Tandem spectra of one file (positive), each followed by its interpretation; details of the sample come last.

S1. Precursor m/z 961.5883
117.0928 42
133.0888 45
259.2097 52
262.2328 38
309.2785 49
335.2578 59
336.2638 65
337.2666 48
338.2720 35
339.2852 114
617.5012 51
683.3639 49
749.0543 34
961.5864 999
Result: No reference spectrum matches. No confident formula. Retention 597 s.

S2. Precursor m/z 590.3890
165.0173 65 C8H5O4+
167.0348 88
183.0287 146 C8H7O5+
211.0214 167
229.0330 28
239.0168 151 C10H7O7+
257.0277 999 C10H9O8+
258.0327 116
259.0329 50
275.0373 64
309.2778 140 C20H37O2+
310.2781 25
313.1001 50
Result: Tentative composition C30H56NO10+. Retention 560 s.

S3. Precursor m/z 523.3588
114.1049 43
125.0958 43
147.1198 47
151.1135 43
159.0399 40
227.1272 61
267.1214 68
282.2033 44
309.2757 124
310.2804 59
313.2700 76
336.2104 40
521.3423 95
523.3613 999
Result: The ion is C28H52NaO7+. This ion alone may not settle the call. Retention 545 s.

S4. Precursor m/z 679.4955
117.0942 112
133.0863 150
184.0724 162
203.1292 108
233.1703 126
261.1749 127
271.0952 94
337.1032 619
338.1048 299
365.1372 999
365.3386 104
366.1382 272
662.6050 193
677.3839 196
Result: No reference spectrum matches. No confident formula. Fragments with one fitting formula: 133.0863 C6H13O3+. Retention 561 s.

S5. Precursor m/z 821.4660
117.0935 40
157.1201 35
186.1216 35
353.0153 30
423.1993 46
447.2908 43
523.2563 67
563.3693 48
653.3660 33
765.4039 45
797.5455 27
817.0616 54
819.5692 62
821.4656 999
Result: Tentative composition C42H70NaO14+. This scan alone may not settle the call. Retention 605 s.

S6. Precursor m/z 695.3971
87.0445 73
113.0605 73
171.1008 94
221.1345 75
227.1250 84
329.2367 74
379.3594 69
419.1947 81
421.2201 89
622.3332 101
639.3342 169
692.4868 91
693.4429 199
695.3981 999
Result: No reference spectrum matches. No confident formula. Losses from the precursor: C4H8 to 639.3342. Fragments with one fitting formula: 87.0445 C4H7O2+. Retention 582 s.

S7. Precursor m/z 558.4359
109.0996 589
125.0957 143 C8H13O+
127.1114 381 C8H15O+
133.1046 216
151.1098 227
152.1154 153
167.1435 258 C11H19O+
169.1222 215 C10H17O2+
191.1387 246
209.1524 999 C13H21O2+
227.1625 785 C13H23O3+
228.1628 135
301.2119 473
555.3301 289
Result: Tentative composition C31H60NO7+. This scan alone may not settle the call. Retention 533 s.

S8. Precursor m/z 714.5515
119.0866 64
227.1241 95
227.1590 73
250.2529 118 C17H32N+
262.2526 999 C18H32N+
263.2603 103
271.1833 69
272.2605 110
280.2617 68 C18H34NO+
516.4764 227 C34H62NO2+
534.4906 191
535.4882 60 C38H63O+
696.5323 61
712.5347 80
Result: Likely the lipid HexCer 34:2;O3 (C40H75NO9, [M+H]+). Retention 602 s.

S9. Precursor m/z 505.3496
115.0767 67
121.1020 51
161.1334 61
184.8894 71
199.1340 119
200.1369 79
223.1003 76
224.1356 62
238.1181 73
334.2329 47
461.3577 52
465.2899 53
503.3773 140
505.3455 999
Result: Tentative composition C28H50NaO6+. This scan alone may not settle the call. Retention 564 s.

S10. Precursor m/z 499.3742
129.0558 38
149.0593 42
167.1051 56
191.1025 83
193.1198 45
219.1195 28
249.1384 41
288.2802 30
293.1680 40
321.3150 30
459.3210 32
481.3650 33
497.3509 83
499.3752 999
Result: Tentative composition C30H52NaO4+. Retention 565 s.

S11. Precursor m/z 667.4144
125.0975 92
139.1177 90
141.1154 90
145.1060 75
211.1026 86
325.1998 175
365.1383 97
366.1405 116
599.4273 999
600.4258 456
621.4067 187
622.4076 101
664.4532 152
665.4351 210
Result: Tentative composition C38H60NaO8+. This scan alone may not settle the call. Retention 590 s.

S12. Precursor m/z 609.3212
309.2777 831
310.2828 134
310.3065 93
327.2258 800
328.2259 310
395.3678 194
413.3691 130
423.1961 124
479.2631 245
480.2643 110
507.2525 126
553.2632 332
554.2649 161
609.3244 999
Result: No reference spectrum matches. No confident formula. Retention 541 s.

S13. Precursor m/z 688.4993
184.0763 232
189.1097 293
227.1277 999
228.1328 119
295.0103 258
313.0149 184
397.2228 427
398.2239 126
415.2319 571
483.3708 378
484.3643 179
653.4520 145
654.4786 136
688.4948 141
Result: The ion is C37H70NO10+. This scan alone may not settle the call. Retention 573 s.

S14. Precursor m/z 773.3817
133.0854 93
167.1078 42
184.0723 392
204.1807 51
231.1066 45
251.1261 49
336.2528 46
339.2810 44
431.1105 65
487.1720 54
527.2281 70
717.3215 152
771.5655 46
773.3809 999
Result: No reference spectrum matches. No confident formula. Losses from the precursor: C4H8 to 717.3215. Retention 553 s.

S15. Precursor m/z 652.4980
133.0862 25
309.2770 999 C20H37O2+
310.2807 168
311.2853 26
337.1039 278
338.1075 66
Result: [M+NH4]+ of C34H66O10; a weak lead is CCCCCCCCC=CCCCCCCCC(=O)OCCOCCOCCOCCOCCOCCOCCOCCO or something close to it. Class: Fatty Acyls. Retention 531 s.
Chance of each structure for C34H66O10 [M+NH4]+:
- 0.59 CCCCCCCCC=CCCCCCCCC(=O)OCCOCCOCCOCCOCCOCCOCCOCCO
- 0.41 none of these

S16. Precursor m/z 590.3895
127.0730 29
165.0199 79
167.0337 43 C8H7O4+
183.0273 194 C8H7O5+
193.0105 41
199.1327 34
211.0176 58
239.0158 145
257.0277 999 C10H9O8+
258.0331 92
275.0410 82
309.2759 151
313.0860 65
588.4057 51
Result: Tentative composition C30H56NO10+. Retention 561 s.

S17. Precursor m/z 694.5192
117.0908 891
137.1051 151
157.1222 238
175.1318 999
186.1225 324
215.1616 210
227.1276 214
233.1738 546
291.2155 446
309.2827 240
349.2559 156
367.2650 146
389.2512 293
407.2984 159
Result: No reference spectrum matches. No confident formula. Fragments with one fitting formula: 157.1222 C9H17O2+, 117.0908 C6H13O2+. Retention 538 s.

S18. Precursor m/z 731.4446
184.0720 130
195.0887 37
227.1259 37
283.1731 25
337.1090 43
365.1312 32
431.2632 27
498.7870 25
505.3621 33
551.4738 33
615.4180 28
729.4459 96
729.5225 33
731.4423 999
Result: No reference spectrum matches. No confident formula. Retention 532 s.

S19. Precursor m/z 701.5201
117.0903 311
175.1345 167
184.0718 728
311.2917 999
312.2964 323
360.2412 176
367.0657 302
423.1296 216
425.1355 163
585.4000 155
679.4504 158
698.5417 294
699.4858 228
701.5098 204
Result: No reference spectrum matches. No confident formula. Retention 565 s.

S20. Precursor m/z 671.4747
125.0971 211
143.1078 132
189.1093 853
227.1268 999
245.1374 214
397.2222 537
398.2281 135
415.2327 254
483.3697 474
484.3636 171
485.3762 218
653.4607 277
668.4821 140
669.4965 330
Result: Tentative composition C37H67O10+. This scan alone may not settle the call. Retention 574 s.

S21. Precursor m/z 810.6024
117.0904 552 C6H13O2+
157.1225 463 C9H17O2+
175.1320 889 C9H19O3+
186.1225 341
233.1737 999 C12H25O4+
244.1642 278
273.1870 340
291.2147 550 C15H31O5+
465.3466 294 C28H50O3P+
505.3374 297
621.4146 340 C35H60NO6P+•
679.4633 274
808.6844 713
810.6006 409 C46H85NO8P+ precursor
Result: A weak lead: PC 38:4, C46H84NO8P, [M+H]+. This scan alone may not settle the call. Retention 598 s.

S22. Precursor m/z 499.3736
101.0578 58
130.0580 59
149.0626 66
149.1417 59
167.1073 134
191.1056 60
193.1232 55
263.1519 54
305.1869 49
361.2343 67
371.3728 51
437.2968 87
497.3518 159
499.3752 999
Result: Tentative composition C30H52NaO4+. This scan alone may not settle the call. Retention 561 s.

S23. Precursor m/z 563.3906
149.0552 66
164.9182 65
165.0858 134
207.0971 417
207.1356 999 C11H20NaO2+
208.1393 140
249.1431 110
251.1239 336 C12H20NaO4+
265.1388 64
267.1573 170
309.2758 103 C18H38NaO2+
561.3546 67
561.3884 61
563.3930 62
Result: Tentative composition C31H56NaO7+. This ion alone may not settle the call. Retention 533 s.

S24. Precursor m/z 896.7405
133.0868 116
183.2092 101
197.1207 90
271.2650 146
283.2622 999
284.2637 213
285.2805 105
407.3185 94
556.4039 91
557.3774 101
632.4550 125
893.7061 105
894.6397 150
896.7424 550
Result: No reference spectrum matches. No confident formula. Retention 593 s.

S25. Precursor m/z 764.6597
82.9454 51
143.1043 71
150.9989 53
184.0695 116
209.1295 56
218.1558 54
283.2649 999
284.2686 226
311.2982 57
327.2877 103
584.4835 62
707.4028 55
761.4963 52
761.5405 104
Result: Tentative composition C43H90NO9+. This scan alone may not settle the call. Retention 602 s.

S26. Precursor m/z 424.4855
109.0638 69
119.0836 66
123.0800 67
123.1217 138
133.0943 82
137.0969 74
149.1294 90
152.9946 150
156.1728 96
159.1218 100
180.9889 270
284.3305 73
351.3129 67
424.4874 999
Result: Tentative composition C29H62N+. Retention 554 s.

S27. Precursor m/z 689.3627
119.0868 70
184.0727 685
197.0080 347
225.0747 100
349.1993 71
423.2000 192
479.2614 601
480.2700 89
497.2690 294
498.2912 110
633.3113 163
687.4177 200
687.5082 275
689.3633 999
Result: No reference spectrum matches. Formula candidates: C36H53N2O11+ (score 0.09, explains 71%). Retention 559 s.

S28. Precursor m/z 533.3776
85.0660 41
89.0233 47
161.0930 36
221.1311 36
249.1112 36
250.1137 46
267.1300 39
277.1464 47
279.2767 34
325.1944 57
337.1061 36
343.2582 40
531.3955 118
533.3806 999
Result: Tentative composition C30H54NaO6+. This ion alone may not settle the call. Retention 597 s.

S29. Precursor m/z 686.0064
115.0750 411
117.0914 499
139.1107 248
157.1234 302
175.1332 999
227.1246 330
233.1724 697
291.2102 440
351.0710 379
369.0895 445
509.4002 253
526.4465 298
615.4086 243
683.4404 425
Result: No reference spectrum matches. No confident formula. Fragments with one fitting formula: 117.0914 C6H13O2+, 115.0750 C6H11O2+. Retention 541 s.

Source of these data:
Organism: Homo sapiens
Instrument: maXis
Study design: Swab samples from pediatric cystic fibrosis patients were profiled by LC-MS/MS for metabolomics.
Clinical group: pediatric cystic fibrosis
Method: maXis LC-MS/MS
Title: Pediatric CF samples
